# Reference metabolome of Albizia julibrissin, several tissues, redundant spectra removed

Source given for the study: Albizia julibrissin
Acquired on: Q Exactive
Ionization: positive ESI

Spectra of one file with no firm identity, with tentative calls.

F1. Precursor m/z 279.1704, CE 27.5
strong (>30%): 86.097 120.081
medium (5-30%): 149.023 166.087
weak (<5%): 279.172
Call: [M+H]+ of C15H22N2O3; a weak lead is H-Leu-Phe-OH, CC(C)CC(N)C(=O)NC(Cc1ccccc1)C(=O)O or something close to it. Estimated probability 0.53.
Chance of each structure for C15H22N2O3 [M+H]+: H-Leu-Phe-OH, CC(C)CC(N)C(=O)NC(Cc1ccccc1)C(=O)O (53%) | H-Ile-Phe, CCC(C)C(N)C(=O)NC(Cc1ccccc1)C(=O)O (6%) | not listed (41%)
Peak assignments: 86.097: C5H12N+ | 120.081: C8H10N+ | 149.023: C8H5O3+ | 166.087: C9H12NO2+ | 279.172: C15H23N2O3+ (precursor)

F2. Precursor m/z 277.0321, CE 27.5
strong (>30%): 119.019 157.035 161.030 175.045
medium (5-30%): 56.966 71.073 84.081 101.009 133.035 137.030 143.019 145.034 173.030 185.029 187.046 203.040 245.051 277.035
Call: No confident match or formula.

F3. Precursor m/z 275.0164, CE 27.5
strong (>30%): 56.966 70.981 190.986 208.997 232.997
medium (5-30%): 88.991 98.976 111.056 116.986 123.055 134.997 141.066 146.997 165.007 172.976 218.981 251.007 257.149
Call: Reads as calcium adduct ion (CaC5H12N2O7Na+). Estimated probability 0.66.

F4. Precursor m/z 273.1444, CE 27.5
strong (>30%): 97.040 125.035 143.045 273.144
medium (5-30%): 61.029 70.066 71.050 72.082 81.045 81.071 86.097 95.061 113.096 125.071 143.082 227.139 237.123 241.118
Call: C12H21N2O5+; most likely C12H20N2O5 as [M+H]+. No structure assigned. Estimated probability 0.84.
Peak assignments: 61.029: C2H5O2+ | 70.066: C4H8N+ | 71.050: C4H7O+ | 72.082: C4H10N+ | 81.045: C4H5N2+ | 81.071: C6H9+ | 86.097: C5H12N+ | 95.061: C5H7N2+ | 97.040: C4H5N2O+ | 113.096: C7H13O+ | 125.035: C5H5N2O2+ | 125.071: C6H9N2O+ | 143.045: C5H7N2O3+ | 143.082: C6H11N2O2+ | 227.139: C11H19N2O3+ (CH2O2 lost) | 237.123: C12H17N2O3+ (2 H2O lost) | 241.118: C11H17N2O4+ (CH4O lost) | 273.144: C12H21N2O5+ (precursor)

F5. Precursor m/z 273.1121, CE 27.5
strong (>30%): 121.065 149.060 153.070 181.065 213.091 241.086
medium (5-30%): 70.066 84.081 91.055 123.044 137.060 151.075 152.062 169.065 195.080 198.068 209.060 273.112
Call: Neutral losses: CH4O to 241.086, C2H4O2 to 213.091. By mass alone: 137.060 C8H9O2+, 123.044 C7H7O2+, 121.065 C8H9O+, 91.055 C7H7+. Commonly read as 91.055 (benzyl or tropylium), though other structures fit.

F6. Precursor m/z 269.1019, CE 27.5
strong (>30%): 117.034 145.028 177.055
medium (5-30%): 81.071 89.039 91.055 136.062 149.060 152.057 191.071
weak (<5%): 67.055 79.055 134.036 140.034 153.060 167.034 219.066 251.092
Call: [M+H]+ of C13H16O6; a weak lead is 1-feruloyl-glycerol, COc1cc(C=CC(=O)OCC(O)CO)ccc1O or something close to it. Estimated probability 0.51.
Chance of each structure for C13H16O6 [M+H]+: 1-feruloyl-glycerol, COc1cc(C=CC(=O)OCC(O)CO)ccc1O (42%) | not listed (58%)
Peak assignments: 67.055: C5H7+ | 79.055: C6H7+ | 81.071: C6H9+ | 89.039: C7H5+ | 91.055: C7H7+ | 117.034: C8H5O+ | 145.028: C9H5O2+ | 149.060: C9H9O2+ | 177.055: C10H9O3+ (C3H8O3 lost) | 191.071: C11H11O3+ (C2H6O3 lost) | 251.092: C13H15O5+ (H2O lost)

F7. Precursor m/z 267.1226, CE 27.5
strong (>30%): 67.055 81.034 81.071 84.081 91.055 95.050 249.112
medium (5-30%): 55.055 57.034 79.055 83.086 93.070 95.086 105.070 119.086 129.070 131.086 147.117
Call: Neutral losses: H2O to 249.112, C6H10O5 to 105.070. By mass alone: 147.117 C11H15+, 131.086 C10H11+, 129.070 C10H9+, 119.086 C9H11+, 105.070 C8H9+, 95.086 C7H11+, 93.070 C7H9+, 91.055 C7H7+, 83.086 C6H11+. Commonly read as 91.055 (benzyl or tropylium), though other structures fit.

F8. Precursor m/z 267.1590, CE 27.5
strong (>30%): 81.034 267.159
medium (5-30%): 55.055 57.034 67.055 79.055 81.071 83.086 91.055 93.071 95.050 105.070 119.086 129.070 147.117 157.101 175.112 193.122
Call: C15H23O4+; most likely C15H22O4 as [M+H]+. No structure assigned. Estimated probability 0.75.
Chance of each structure for C15H22O4 [M+H]+: O=C(CCCCCCCc1ccco1)OCC1CO1 (in silico) (14%) | not listed (86%)
Peak assignments: 55.055: C4H7+ | 57.034: C3H5O+ | 67.055: C5H7+ | 79.055: C6H7+ | 81.034: C5H5O+ | 81.071: C6H9+ | 83.086: C6H11+ | 91.055: C7H7+ | 93.071: C7H9+ | 95.050: C6H7O+ | 105.070: C8H9+ | 119.086: C9H11+ | 129.070: C10H9+ | 147.117: C11H15+ | 157.101: C12H13+ | 175.112: C12H15O+ (C3H8O3 lost) | 193.122: C12H17O2+ (C3H6O2 lost) | 267.159: C15H23O4+ (precursor)

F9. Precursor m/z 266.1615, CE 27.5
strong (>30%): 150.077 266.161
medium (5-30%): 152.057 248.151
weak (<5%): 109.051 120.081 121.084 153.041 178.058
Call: Neutral losses: H2O to 248.151. Formula candidates: C12H20N5O2+, score 0.73. Top candidate: [M+H]+ of C12H19N5O2. Under C12H20N5O2+: assigned ions: 248.151 C12H18N5O+, 152.057 C5H6N5O+, 150.077 C6H8N5+.

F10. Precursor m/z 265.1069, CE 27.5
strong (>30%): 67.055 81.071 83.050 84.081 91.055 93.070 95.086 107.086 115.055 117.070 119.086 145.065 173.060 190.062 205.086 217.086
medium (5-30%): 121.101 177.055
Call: Neutral losses: C2H4O2 to 205.086. By mass alone: 121.101 C9H13+, 119.086 C9H11+, 117.070 C9H9+, 115.055 C9H7+, 107.086 C8H11+, 95.086 C7H11+, 93.070 C7H9+, 91.055 C7H7+. Commonly read as 91.055 (benzyl or tropylium), though other structures fit.

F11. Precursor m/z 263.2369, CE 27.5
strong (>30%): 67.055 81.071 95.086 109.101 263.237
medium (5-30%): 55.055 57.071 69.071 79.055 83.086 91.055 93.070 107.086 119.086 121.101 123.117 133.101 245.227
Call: Composition C18H31O+; not identified further. Estimated probability 1.00.
Peak assignments: 55.055: C4H7+ | 57.071: C4H9+ | 67.055: C5H7+ | 69.071: C5H9+ | 79.055: C6H7+ | 81.071: C6H9+ | 83.086: C6H11+ | 91.055: C7H7+ | 93.070: C7H9+ | 95.086: C7H11+ | 107.086: C8H11+ | 109.101: C8H13+ | 119.086: C9H11+ | 121.101: C9H13+ | 123.117: C9H15+ | 133.101: C10H13+ | 245.227: C18H29+ (H2O lost) | 263.237: C18H31O+ (precursor)

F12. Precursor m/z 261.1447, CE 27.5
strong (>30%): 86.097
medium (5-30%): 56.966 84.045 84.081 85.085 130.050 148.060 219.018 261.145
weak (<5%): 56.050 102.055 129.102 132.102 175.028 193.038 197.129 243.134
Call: [M+H]+ of C11H20N2O5; probably Leu-Glu, CC(C)CC(N)C(=O)NC(CCC(=O)O)C(=O)O or a near isomer. Likely class: Carboxylic acids and derivatives. Estimated probability 0.70.
Chance of each structure for C11H20N2O5 [M+H]+: Isoleucylglutamate, CCC(C)C(N)C(=O)NC(CCC(=O)O)C(=O)O (16%) | Leu-Glu, CC(C)CC(N)C(=O)NC(CCC(=O)O)C(=O)O (8%) | not listed (76%)
Peak assignments: 84.045: C4H6NO+ | 84.081: C5H10N+ | 86.097: C5H12N+ | 102.055: C4H8NO2+ | 130.050: C5H8NO3+ | 132.102: C6H14NO2+ | 148.060: C5H10NO4+ | 197.129: C10H17N2O2+ (CH2O2 + H2O lost) | 261.145: C11H21N2O5+ (precursor)

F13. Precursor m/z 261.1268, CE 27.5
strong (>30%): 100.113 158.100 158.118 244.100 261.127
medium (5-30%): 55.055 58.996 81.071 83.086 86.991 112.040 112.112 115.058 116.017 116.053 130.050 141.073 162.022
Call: [M+H]+ of C11H20N2O3S; a weak lead is 2-[(2-pentyl-1,3-thiazolidine-4-carbonyl)amino]acetic acid, CCCCCC1NC(C(=O)NCC(=O)O)CS1 or something close to it. Likely class: Carboxylic acids and derivatives. Estimated probability 0.65.
Chance of each structure for C11H20N2O3S [M+H]+: 2-[(2-pentyl-1,3-thiazolidine-4-carbonyl)amino]acetic acid, CCCCCC1NC(C(=O)NCC(=O)O)CS1 (65%) | not listed (35%)
Peak assignments: 55.055: C4H7+ | 58.996: C2H3S+ | 81.071: C6H9+ | 83.086: C6H11+ | 86.991: C3H3OS+ | 100.113: C6H14N+ | 112.040: C5H6NO2+ | 112.112: C7H14N+ | 115.058: C6H11S+ | 116.017: C4H6NOS+ | 116.053: C5H10NS+ | 130.050: C5H8NO3+ | 141.073: C8H13S+ | 158.100: C8H16NS+ | 158.118: C8H16NO2+ | 162.022: C5H8NO3S+ (C6H13N lost) | 244.100: C11H18NO3S+ (NH3 lost) | 261.127: C11H21N2O3S+ (precursor)

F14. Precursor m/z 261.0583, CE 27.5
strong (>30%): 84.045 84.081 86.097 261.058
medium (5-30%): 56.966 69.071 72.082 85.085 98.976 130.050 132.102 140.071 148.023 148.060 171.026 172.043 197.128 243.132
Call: By mass alone: 140.071 C7H10NO2+, 130.050 C5H8NO3+.

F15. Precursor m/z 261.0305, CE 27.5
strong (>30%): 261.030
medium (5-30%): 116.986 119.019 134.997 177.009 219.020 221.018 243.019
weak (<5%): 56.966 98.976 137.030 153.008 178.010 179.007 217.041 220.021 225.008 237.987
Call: Neutral losses: H2O to 243.019, C2H2O to 219.020, CO2 to 217.041.

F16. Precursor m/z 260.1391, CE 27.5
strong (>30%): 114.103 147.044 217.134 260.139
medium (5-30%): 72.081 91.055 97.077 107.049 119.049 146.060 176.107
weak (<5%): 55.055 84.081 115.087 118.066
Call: Ion formula probably C14H18N3O2+. Estimated probability 0.66.
Peak assignments: 72.081: C4H10N+ | 91.055: C7H7+ | 97.077: C5H9N2+ | 107.049: C7H7O+ | 114.103: C5H12N3+ | 118.066: C8H8N+ | 119.049: C8H7O+ | 146.060: C9H8NO+ | 147.044: C9H7O2+ | 176.107: C11H14NO+ (C3H4N2O lost) | 217.134: C13H17N2O+ (HNCO lost) | 260.139: C14H18N3O2+ (precursor)

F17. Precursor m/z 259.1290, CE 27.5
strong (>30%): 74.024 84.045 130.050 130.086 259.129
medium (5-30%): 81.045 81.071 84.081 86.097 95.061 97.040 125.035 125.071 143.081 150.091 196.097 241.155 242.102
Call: C11H19N2O5+; most likely C11H18N2O5 as [M+H]+. No structure assigned. Estimated probability 0.87.
Chance of each structure for C11H18N2O5 [M+H]+: C=C(C)CC(NC(=O)CCC(N)C(=O)O)C(=O)O (in silico) (12%) | not listed (88%)
Peak assignments: 74.024: C2H4NO2+ | 81.045: C4H5N2+ | 81.071: C6H9+ | 84.045: C4H6NO+ | 84.081: C5H10N+ | 86.097: C5H12N+ | 95.061: C5H7N2+ | 97.040: C4H5N2O+ | 125.035: C5H5N2O2+ | 125.071: C6H9N2O+ | 130.050: C5H8NO3+ | 130.086: C6H12NO2+ | 143.081: C6H11N2O2+ | 150.091: C9H12NO+ | 196.097: C10H14NO3+ (CH5NO2 lost) | 242.102: C11H16NO5+ (NH3 lost) | 259.129: C11H19N2O5+ (precursor)

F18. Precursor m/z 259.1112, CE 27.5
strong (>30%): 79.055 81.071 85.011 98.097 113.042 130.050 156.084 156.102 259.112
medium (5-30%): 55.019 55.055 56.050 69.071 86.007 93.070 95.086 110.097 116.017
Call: C11H19N2O3S+; most likely C11H18N2O3S as [M+H]+. No structure assigned. Estimated probability 0.77.
Peak assignments: 55.019: C3H3O+ | 55.055: C4H7+ | 56.050: C3H6N+ | 69.071: C5H9+ | 79.055: C6H7+ | 81.071: C6H9+ | 85.011: C4H5S+ | 86.007: C3H4NS+ | 93.070: C7H9+ | 95.086: C7H11+ | 98.097: C6H12N+ | 110.097: C7H12N+ | 113.042: C6H9S+ | 116.017: C4H6NOS+ | 130.050: C5H8NO3+ | 156.084: C8H14NS+ | 156.102: C8H14NO2+ | 259.112: C11H19N2O3S+ (precursor)

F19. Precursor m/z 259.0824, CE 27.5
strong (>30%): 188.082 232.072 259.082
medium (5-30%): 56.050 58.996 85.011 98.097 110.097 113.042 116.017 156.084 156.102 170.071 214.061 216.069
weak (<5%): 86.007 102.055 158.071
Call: Neutral losses: HCN to 232.072, CH3NO to 214.061. By mass alone: 170.071 C10H8N3+, 158.071 C9H8N3+, 156.102 C8H14NO2+, 102.055 C4H8NO2+.

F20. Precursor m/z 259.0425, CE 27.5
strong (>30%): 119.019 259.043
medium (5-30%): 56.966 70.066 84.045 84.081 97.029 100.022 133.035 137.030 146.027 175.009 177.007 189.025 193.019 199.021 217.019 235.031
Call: Neutral losses: C2H4O2 to 199.021. By mass alone: 97.029 C5H5O2+, 84.045 C4H6NO+. Commonly read as 84.045 (glutamate or glutamine fragment), though other structures fit.

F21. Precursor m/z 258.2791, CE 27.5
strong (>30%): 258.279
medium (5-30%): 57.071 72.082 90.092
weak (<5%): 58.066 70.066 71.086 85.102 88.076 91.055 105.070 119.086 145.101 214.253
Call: [M]+ of C16H36NO; a weak lead is dodecyl-(2-hydroxyethyl)-dimethylazanium, CCCCCCCCCCCC[N+](C)(C)CCO or something close to it. Estimated probability 0.66.
Chance of each structure for C16H36NO [M]+: dodecyl-(2-hydroxyethyl)-dimethylazanium, CCCCCCCCCCCC[N+](C)(C)CCO (66%) | not listed (34%)
Peak assignments: 57.071: C4H9+ | 58.066: C3H8N+ | 70.066: C4H8N+ | 71.086: C5H11+ | 72.082: C4H10N+ | 85.102: C6H13+ | 88.076: C4H10NO+ | 90.092: C4H12NO+ | 258.279: C16H36NO+ (precursor)

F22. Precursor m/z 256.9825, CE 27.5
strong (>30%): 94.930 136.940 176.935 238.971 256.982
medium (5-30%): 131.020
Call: Reads as inorganic or metal-containing ion. Estimated probability 0.65.

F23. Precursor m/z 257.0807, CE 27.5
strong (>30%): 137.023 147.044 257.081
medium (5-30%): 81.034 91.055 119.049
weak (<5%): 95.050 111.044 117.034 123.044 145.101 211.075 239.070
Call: [M+H]+ of C15H12O4; probably isoliquiritigenin, O=C(C=Cc1ccc(O)cc1)c1ccc(O)cc1O or a near isomer. Likely class: Linear 1,3-diarylpropanoids. Estimated probability 0.85.
Chance of each structure for C15H12O4 [M+H]+: isoliquiritigenin, O=C(C=Cc1ccc(O)cc1)c1ccc(O)cc1O (41%) | Liquiritigenin, O=C1CC(c2ccc(O)cc2)Oc2cc(O)ccc21 (12%) | not listed (47%)
Peak assignments: 81.034: C5H5O+ | 91.055: C7H7+ | 119.049: C8H7O+ | 137.023: C7H5O3+ | 147.044: C9H7O2+ | 211.075: C14H11O2+ (CH2O2 lost) | 239.070: C15H11O3+ (H2O lost) | 257.081: C15H13O4+ (precursor)

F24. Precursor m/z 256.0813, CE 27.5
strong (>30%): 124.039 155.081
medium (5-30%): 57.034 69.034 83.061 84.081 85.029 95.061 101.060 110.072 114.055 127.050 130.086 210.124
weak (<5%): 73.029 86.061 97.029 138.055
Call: Tentatively ribosylnicotinic acid, O=C([O-])c1ccc[n+](C2OC(CO)C(O)C2O)c1 (C11H13NO6, [M+H]+). Estimated probability 0.65.
Chance of each structure for C11H13NO6 [M+H]+: ribosylnicotinic acid, O=C([O-])c1ccc[n+](C2OC(CO)C(O)C2O)c1 (65%) | O=C([O-])c1ccc[n+](C2OCC(O)C(O)C2O)c1 (6%) | not listed (29%)
Peak assignments: 57.034: C3H5O+ | 69.034: C4H5O+ | 73.029: C3H5O2+ | 84.081: C5H10N+ | 85.029: C4H5O2+ | 101.060: C5H9O2+ | 114.055: C5H8NO2+ | 124.039: C6H6NO2+ | 138.055: C7H8NO2+

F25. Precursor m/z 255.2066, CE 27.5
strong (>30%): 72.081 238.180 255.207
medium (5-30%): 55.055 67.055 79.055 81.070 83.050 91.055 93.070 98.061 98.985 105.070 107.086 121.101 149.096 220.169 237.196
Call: Ion formula probably C14H27N2O2+. Estimated probability 0.89.
Peak assignments: 55.055: C4H7+ | 67.055: C5H7+ | 72.081: C4H10N+ | 79.055: C6H7+ | 81.070: C6H9+ | 83.050: C5H7O+ | 91.055: C7H7+ | 93.070: C7H9+ | 98.061: C5H8NO+ | 105.070: C8H9+ | 107.086: C8H11+ | 121.101: C9H13+ | 220.169: C14H22NO+ (H2O + NH3 lost) | 237.196: C14H25N2O+ (H2O lost) | 238.180: C14H24NO2+ (NH3 lost) | 255.207: C14H27N2O2+ (precursor)
